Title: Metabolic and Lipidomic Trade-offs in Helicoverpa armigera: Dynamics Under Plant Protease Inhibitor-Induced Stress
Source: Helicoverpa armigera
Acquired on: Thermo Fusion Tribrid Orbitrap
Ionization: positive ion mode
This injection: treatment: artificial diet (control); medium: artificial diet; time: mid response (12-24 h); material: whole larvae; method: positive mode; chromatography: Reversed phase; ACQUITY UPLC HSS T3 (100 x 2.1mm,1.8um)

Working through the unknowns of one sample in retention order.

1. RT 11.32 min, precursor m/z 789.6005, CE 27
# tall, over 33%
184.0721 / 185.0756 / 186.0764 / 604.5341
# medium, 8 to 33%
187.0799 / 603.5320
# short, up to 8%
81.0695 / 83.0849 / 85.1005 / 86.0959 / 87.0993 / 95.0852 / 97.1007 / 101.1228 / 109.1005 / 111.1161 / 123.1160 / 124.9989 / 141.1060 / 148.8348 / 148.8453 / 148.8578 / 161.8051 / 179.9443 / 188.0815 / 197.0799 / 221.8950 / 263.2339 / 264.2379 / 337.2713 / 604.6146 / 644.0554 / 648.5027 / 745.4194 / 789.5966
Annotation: Low-mass fragments fit 95.0852 C7H11+, 86.0959 C5H12N+.

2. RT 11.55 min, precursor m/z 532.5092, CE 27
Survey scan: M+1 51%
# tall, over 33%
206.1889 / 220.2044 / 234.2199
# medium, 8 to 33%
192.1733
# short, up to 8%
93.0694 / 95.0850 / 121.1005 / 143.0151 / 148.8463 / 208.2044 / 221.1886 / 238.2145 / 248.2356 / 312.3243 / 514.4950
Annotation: Likely formula C35H67NO3 ([M+H-H2O]+, ion C35H66NO2+). Likely class: Fatty Acyls. (p = 0.77)

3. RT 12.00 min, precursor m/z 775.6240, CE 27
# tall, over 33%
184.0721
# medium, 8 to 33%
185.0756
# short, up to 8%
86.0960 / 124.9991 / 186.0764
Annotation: Likely the lipid SM 38:2;O3 (C43H85N2O7P, [M+H]+). What was isolated is the M+2 isotope of that ion. (p = 0.73)

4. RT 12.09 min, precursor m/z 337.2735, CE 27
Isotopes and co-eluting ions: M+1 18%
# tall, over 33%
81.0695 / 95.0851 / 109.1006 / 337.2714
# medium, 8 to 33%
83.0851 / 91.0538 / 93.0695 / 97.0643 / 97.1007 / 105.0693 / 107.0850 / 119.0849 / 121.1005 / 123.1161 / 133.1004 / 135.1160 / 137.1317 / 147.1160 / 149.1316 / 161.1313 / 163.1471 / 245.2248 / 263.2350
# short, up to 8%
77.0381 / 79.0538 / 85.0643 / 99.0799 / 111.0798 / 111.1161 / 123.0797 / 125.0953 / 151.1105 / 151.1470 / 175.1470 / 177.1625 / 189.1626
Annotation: Likely formula C21H38O4 ([M+H-H2O]+, ion C21H37O3+). (p = 0.88)

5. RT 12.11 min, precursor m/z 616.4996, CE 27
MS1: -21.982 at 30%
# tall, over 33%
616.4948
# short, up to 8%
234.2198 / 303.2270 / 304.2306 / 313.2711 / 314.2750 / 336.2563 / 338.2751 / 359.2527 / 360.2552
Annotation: Composition C37H68NaO5+; not identified further. What was isolated is the M+1 isotope of that ion.

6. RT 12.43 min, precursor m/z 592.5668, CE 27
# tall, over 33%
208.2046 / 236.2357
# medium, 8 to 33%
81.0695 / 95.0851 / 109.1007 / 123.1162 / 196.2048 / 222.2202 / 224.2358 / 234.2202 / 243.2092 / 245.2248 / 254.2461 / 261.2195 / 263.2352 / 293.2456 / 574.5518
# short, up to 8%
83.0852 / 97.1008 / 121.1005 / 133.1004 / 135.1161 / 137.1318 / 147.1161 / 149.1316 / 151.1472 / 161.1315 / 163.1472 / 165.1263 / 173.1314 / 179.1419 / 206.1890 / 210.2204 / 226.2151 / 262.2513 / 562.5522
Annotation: Tentatively the lipid Cer 38:2;O2 (C38H73NO3, [M+H]+). (p = 0.66) The spectrum may be mixed.

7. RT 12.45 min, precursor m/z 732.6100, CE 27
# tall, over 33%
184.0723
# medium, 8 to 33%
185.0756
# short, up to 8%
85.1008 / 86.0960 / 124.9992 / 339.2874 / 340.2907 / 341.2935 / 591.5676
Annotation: Best ion formula, uncertain: C41H84N2O6P+. What was isolated is the M+1 isotope of that ion. (p = 0.87)

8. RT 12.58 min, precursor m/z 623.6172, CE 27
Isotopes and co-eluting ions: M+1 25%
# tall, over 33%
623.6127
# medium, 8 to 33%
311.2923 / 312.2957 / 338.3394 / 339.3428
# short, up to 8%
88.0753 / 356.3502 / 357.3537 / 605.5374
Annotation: Composition C40H80NO3+; not identified further. What was isolated is the M+1 isotope of that ion.
